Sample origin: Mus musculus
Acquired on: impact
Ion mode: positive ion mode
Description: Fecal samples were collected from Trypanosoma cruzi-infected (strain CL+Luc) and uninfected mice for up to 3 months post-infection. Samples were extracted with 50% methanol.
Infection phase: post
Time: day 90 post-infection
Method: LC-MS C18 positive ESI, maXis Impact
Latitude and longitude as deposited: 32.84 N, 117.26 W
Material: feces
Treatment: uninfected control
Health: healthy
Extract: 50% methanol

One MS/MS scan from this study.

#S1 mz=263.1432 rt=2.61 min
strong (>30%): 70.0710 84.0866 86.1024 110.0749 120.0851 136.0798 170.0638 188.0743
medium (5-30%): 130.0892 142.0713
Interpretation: Best ion formula, uncertain: C11H23N2O3S+. The call may need more than this one scan. Confidence 0.61.
Peaks: 188.0743 C8H14NO2S+; 170.0638 C8H12NOS+; 136.0798 C5H14NOS+; 120.0851 C5H14NS+
